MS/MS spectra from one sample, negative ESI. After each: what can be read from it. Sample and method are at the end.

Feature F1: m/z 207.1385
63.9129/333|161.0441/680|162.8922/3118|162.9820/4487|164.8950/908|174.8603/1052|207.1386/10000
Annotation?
Likely inorganic or metal-containing ion. The spectrum may be mixed. It comes off at 14.9 min. Collision energy 21.5.

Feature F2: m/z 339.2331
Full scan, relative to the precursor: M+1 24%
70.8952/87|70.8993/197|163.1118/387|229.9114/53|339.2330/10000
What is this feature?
Composition C23H31O2-; not identified further. It comes off at 14.9 min. Collision energy 21.5.

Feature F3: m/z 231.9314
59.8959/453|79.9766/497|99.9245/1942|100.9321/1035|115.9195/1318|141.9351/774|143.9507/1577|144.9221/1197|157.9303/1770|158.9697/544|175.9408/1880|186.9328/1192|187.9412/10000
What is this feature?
Likely inorganic or metal-containing ion. It comes off at 15.0 min. Collision energy 21.5.

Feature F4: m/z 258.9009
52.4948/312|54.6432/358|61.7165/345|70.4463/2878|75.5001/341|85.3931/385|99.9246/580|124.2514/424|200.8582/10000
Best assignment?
Likely inorganic or metal-containing ion. A better scan would help confirm this. It comes off at 15.0 min. Collision energy 21.5.

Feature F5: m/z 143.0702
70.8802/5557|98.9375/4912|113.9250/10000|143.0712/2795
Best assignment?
Likely inorganic or metal-containing ion. A better scan would help confirm this. The spectrum may be mixed. It comes off at 15.0 min. Collision energy 21.5.

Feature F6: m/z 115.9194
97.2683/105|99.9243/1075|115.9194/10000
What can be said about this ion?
Likely inorganic or metal-containing ion. A better scan would help confirm this. It comes off at 15.0 min. Collision energy 21.5.

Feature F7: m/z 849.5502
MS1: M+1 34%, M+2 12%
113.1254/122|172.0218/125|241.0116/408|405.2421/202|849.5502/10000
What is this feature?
C44H82O13P-; most likely C44H83O13P as [M-H]-. No structure assigned. It comes off at 15.0 min. Collision energy 21.5.
Fragment ions: 241.0116: C6H10O8P- | 405.2421: C20H38O6P- | 849.5502: C44H82O13P- (precursor)

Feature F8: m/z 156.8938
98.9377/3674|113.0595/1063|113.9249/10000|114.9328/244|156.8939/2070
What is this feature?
Likely inorganic or metal-containing ion. The spectrum may be mixed. It comes off at 15.0 min. Collision energy 21.5.

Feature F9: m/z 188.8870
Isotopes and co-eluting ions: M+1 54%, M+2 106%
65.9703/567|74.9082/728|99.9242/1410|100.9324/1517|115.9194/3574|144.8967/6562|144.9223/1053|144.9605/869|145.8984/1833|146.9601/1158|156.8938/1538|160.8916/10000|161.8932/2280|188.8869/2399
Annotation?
Likely inorganic or metal-containing ion. It comes off at 15.0 min. Collision energy 21.5.

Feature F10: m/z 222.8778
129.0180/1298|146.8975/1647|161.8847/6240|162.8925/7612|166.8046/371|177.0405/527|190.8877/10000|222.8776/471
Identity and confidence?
Likely inorganic or metal-containing ion. It comes off at 15.0 min. Collision energy 21.5.

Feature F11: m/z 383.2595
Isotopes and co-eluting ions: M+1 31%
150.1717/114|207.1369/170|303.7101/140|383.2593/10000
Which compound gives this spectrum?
Tentative composition C25H35O3-. A better scan would help confirm this. It comes off at 15.1 min. Collision energy 21.5.

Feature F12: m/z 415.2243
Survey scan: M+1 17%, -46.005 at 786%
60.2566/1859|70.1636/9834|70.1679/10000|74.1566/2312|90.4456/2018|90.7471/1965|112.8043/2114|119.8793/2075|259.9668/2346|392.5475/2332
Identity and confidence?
Tentative composition C23H31N2O5-. A better scan would help confirm this. Some main peaks are unassigned, so the spectrum may be mixed. It comes off at 15.1 min. Collision energy 21.5.

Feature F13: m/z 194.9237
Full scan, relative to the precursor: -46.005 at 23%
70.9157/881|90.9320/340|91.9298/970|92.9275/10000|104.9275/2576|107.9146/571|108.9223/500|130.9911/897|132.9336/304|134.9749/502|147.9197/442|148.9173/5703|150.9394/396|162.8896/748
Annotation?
Likely inorganic or metal-containing ion. It comes off at 15.1 min. Collision energy 21.5.

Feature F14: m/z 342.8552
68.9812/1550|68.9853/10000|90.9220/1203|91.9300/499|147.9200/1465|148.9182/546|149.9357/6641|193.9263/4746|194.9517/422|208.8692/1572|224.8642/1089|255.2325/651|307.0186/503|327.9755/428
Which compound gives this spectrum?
Likely inorganic or metal-containing ion. It comes off at 15.1 min. Collision energy 21.5.

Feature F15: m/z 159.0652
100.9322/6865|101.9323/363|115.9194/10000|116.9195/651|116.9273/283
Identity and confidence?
Likely inorganic or metal-containing ion. The spectrum may be mixed. It comes off at 15.1 min. Collision energy 21.5.

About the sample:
Organism or sample type: Solanum lycopersicum
MS platform: Thermo Q Exactive Plus Orbitrap
Run details: extract: isopropanol/chloroform/methanol lipid extraction; treatment: control (no waterlogging); method: C30 reversed phase, negative mode; material: roots; strain: Moneymaker
Title: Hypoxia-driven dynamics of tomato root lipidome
